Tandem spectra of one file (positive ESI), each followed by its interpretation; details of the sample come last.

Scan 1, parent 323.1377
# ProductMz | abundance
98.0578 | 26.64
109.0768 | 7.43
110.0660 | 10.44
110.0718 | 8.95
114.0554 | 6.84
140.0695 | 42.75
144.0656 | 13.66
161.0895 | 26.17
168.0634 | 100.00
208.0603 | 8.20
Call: By mass alone: 161.0895 C6H13N2O3+, 114.0554 C5H8NO2+, 109.0768 C6H9N2+. No confident formula. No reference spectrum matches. Eluted at 6.1 min.

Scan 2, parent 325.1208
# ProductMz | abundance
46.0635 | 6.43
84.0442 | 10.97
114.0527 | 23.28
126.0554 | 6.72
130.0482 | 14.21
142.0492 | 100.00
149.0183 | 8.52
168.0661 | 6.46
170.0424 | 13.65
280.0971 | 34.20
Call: Mass differences fit CH3NO to 280.0971. By mass alone: 46.0635 C2H8N+. No confident formula. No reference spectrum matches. Eluted at 6.1 min.

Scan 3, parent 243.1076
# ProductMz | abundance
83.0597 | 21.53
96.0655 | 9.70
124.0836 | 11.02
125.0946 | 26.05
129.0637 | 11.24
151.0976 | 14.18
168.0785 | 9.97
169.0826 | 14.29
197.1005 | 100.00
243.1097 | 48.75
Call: Mass differences fit CH2O2 to 197.1005. Ranked ion formulas (unconfirmed): C9H15N4O4+, score 0.27. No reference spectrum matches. Eluted at 6.1 min.

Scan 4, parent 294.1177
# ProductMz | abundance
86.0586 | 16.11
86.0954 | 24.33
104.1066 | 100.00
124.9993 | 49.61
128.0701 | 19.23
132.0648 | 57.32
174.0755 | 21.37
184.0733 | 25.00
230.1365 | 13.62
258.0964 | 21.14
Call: Mass differences fit 2 H2O to 258.0964, C6H10O5 to 132.0648. By mass alone: 104.1066 C5H14NO+, 86.0954 C5H12N+, 86.0586 C4H8NO+. Commonly read as 104.1066 (choline), though other structures fit. No confident formula. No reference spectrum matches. Eluted at 6.1 min.

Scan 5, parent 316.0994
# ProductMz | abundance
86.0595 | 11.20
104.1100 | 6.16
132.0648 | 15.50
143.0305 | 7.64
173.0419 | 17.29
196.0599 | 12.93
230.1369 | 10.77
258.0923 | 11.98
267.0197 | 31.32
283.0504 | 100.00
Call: Ion formula probably C11H19NNaO8+. Another ion of the same compound would help confirm this. Much of the strong signal is not assigned to this ion. Eluted at 6.1 min.

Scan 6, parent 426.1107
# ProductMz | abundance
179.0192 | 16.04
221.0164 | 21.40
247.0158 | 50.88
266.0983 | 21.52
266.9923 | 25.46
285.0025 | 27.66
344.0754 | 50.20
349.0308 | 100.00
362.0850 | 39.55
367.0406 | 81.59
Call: Mass differences fit C3H9N to 367.0406. No confident formula. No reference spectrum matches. Eluted at 6.1 min.

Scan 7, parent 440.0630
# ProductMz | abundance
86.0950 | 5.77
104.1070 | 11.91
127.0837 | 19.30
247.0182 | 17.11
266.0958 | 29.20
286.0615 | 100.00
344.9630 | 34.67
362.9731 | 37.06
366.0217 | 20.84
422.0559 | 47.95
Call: Mass differences fit H2O to 422.0559. By mass alone: 104.1070 C5H14NO+, 86.0950 C5H12N+. No confident formula. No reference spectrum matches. Eluted at 6.1 min.

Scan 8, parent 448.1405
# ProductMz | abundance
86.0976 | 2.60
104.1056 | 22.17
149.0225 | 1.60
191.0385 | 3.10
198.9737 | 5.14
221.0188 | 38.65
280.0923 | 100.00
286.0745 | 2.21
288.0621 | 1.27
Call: By mass alone: 104.1056 C5H14NO+. Commonly read as 104.1056 (choline), though other structures fit. Ranked ion formulas (unconfirmed): C16H27NNaO12+, score 0.41. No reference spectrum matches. Eluted at 6.1 min.

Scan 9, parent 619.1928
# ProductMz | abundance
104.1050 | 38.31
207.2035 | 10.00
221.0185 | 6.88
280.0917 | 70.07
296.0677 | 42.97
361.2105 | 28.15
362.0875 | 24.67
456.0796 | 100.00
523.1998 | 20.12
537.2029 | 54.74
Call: By mass alone: 104.1050 C5H14NO+. Commonly read as 104.1050 (choline), though other structures fit. Ranked ion formulas (unconfirmed): C25H35N2O16+, score 0.13. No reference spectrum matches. Eluted at 6.1 min.

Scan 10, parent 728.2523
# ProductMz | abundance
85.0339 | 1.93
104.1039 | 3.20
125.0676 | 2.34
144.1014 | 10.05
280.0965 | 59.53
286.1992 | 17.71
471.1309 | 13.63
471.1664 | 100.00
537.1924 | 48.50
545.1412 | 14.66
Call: Ranked ion formulas (unconfirmed): C36H42NO15+, score 0.29. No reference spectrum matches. Eluted at 6.2 min.

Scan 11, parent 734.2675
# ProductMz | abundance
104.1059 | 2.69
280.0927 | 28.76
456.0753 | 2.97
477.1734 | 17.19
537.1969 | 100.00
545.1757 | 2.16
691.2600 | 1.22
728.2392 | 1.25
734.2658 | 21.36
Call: Ranked ion formulas (unconfirmed): C35H44NO16+, score 0.08. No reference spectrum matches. Eluted at 6.2 min.

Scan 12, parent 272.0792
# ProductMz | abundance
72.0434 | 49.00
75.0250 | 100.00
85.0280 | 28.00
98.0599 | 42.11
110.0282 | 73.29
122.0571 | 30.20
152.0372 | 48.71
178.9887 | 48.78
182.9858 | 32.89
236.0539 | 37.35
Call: Mass differences fit C6H10O5 to 110.0282. By mass alone: 72.0434 C3H6NO+. No confident formula. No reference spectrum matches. Eluted at 6.2 min.

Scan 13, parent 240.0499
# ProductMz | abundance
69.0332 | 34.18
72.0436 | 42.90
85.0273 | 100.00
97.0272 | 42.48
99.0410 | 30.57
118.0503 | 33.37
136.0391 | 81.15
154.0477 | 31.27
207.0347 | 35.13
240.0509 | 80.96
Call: Ranked ion formulas (unconfirmed): C10H10NO6+, score 0.89. Top candidate: [M+H]+ of C10H9NO6. If C10H10NO6+: main product ions: 154.0477 C7H8NO3+, 136.0391 C7H6NO2+, 97.0272 C5H5O2+, 85.0273 C4H5O2+, 72.0436 C3H6NO+, 69.0332 C4H5O+. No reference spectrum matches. Eluted at 6.2 min.

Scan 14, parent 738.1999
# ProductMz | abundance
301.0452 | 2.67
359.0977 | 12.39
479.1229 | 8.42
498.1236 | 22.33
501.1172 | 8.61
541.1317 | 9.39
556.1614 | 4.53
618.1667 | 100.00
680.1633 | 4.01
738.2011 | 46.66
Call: Ranked ion formulas (unconfirmed): C36H36NO16+, score 0.31. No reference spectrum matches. Eluted at 6.2 min.

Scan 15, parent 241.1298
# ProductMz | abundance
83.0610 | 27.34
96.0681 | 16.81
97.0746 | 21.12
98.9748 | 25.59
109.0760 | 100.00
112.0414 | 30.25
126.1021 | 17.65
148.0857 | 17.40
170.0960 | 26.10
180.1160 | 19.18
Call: Tentatively Anserine, Cn1cncc1CC(NC(=O)CCN)C(=O)O (C10H16N4O3, [M+H]+). Class: Carboxylic acids and derivatives. (p = 0.56). Eluted at 6.2 min.
Assigned peaks: 148.0857 = C8H10N3+ (C2H7NO3 lost); 126.1021 = C6H12N3+ (C4H5NO3 lost); 109.0760 = C6H9N2+ (C4H8N2O3 lost); 97.0746 = C5H9N2+ (C5H8N2O3 lost); 83.0610 = C4H7N2+ (C6H10N2O3 lost)
Possible structures for C10H16N4O3 [M+H]+ (probability): Anserine, Cn1cncc1CC(NC(=O)CCN)C(=O)O: 56%; Balenine, Cn1cnc(CC(NC(=O)CCN)C(=O)O)c1: 11%; CC(N)C(=O)NC(Cc1cncn1C)C(=O)O: 6%; other: 27%

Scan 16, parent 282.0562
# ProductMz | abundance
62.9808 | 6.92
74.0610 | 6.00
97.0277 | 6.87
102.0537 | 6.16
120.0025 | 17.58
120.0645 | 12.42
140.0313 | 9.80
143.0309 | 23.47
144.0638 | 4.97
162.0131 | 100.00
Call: Mass differences fit C6H10O5 to 120.0025. By mass alone: 120.0645 C4H10NO3+, 102.0537 C4H8NO2+, 74.0610 C3H8NO+. No confident formula. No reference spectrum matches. Eluted at 6.2 min.

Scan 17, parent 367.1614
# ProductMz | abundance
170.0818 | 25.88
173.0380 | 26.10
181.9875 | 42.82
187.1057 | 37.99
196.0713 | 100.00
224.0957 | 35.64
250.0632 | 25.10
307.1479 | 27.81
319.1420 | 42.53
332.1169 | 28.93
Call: Ranked ion formulas (unconfirmed): C13H27N4O6S+, score 0.10. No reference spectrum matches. Eluted at 6.2 min.

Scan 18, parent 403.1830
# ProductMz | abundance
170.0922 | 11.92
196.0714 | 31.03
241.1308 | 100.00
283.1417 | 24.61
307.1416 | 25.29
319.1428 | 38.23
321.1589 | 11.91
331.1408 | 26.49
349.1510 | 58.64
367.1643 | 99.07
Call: Mass differences fit 2 H2O to 367.1643, 3 H2O to 349.1510, C6H10O5 to 241.1308. Ranked ion formulas (unconfirmed): C21H27N2O6+, score 0.17. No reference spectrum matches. Eluted at 6.2 min.

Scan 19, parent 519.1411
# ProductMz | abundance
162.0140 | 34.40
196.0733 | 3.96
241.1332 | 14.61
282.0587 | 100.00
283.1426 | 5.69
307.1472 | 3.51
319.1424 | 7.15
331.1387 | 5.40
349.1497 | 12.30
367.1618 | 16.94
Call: Ranked ion formulas (unconfirmed): C20H27N2O14+, score 0.10. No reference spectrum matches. Eluted at 6.2 min.

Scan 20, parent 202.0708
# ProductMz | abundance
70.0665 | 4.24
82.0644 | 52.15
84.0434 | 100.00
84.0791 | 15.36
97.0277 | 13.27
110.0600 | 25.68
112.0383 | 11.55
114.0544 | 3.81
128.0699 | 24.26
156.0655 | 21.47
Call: Ion formula probably C8H12NO5+. Class: Carboxylic acids and derivatives. (p = 0.89). Eluted at 6.2 min.
Assigned peaks: 156.0655 = C7H10NO3+ (CH2O2 lost); 128.0699 = C6H10NO2+ (C2H2O3 lost); 112.0383 = C5H6NO2+ (C3H6O3 lost); 110.0600 = C6H8NO+ (C2H4O4 lost); 97.0277 = C5H5O2+ (C3H7NO3 lost); 84.0791 = C5H10N+ (C3H2O5 lost); 84.0434 = C4H6NO+ (C4H6O4 lost); 82.0644 = C5H8N+ (C3H4O5 lost); 70.0665 = C4H8N+ (C4H4O5 lost)
Possible structures for C8H11NO5 [M+H]+ (probability): 1-(1-carboxyethyl)-5-oxopyrrolidine-2-carboxylic acid, CC(C(=O)O)N1C(=O)CCC1C(=O)O: 7%; 1-(1-carboxyethyl)-5-oxopyrrolidine-3-carboxylic acid, CC(C(=O)O)N1CC(C(=O)O)CC1=O: 7%; other: 86%

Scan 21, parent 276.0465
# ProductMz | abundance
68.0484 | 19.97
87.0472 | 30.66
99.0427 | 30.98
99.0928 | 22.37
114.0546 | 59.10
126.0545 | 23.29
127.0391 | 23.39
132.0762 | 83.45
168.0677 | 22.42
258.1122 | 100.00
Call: Ion formula probably C8H15KNO7+. Another ion of the same compound would help confirm this. Eluted at 6.2 min.

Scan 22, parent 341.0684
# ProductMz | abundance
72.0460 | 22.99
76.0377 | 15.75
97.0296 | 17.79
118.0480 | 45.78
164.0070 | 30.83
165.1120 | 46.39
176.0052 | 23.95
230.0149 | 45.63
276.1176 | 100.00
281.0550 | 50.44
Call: By mass alone: 118.0480 C4H8NO3+, 97.0296 C5H5O2+, 76.0377 C2H6NO2+. No confident formula. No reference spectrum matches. Eluted at 6.2 min.

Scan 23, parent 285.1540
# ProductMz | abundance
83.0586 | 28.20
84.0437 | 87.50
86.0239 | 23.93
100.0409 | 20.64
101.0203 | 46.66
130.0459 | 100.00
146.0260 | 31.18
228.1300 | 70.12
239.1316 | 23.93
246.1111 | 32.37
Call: By mass alone: 86.0239 C3H4NO2+. No confident formula. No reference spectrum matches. Eluted at 6.3 min.

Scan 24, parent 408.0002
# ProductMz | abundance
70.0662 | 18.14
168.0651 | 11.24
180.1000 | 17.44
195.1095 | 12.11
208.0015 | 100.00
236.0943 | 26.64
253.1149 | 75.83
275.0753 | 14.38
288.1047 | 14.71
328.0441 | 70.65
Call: Mass differences fit SO3 to 328.0441. By mass alone: 70.0662 C4H8N+. Commonly read as 70.0662 (proline immonium), though other structures fit. No confident formula. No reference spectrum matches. Eluted at 6.3 min.

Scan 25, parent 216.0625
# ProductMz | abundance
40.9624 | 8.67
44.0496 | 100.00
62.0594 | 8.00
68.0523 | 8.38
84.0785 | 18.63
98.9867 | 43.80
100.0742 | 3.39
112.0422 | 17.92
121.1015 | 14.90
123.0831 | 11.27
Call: By mass alone: 62.0594 C2H8NO+, 44.0496 C2H6N+. Ranked ion formulas (unconfirmed): C5H15NO6P+, score 0.10. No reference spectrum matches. Eluted at 6.3 min.

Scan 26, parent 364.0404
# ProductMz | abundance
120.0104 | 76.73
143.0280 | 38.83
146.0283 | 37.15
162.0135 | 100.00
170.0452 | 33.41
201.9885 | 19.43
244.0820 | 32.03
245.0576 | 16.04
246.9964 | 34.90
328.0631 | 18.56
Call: Mass differences fit HCl to 328.0631, C6H10O5 to 201.9885. No confident formula. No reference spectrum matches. Eluted at 6.3 min.

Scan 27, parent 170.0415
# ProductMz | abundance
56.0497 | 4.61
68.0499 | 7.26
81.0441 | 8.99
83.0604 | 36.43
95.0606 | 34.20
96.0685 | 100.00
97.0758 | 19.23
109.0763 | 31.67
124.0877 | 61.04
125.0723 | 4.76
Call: The ion is C5H9NNaO4+. Another ion of the same compound would help confirm this. Much of the strong signal is not assigned to this ion. Eluted at 6.3 min.

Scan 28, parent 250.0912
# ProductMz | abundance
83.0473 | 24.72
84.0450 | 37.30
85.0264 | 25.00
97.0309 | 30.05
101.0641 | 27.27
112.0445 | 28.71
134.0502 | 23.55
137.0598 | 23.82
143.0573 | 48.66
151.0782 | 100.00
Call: The ion is C9H16NO7+. Another ion of the same compound would help confirm this. Much of the strong signal is not assigned to this ion. Eluted at 6.3 min.

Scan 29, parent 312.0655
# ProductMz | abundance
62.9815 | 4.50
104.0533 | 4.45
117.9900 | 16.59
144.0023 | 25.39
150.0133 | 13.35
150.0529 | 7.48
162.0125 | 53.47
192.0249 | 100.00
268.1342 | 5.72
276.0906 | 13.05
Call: Mass differences fit HCl to 276.0906, C6H10O5 to 150.0133. No confident formula. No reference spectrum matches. Eluted at 6.3 min.

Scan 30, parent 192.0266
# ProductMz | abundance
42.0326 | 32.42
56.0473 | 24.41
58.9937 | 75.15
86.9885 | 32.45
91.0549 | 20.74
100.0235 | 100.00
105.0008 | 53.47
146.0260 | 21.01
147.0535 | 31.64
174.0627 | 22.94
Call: By mass alone: 42.0326 C2H4N+. No confident formula. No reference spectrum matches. Eluted at 6.3 min.

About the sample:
Preparation in this study: UPLC-QTOF-MS of vinegar, positive mode.
Study design: Metabolites in vinegar were profiled by UPLC-QTOF-MS.
Sample: method: positive mode UPLC-QTOF; run type: pooled QC
Study: Analysis of metabolites in vinegar using UPLC-Qtof-MS
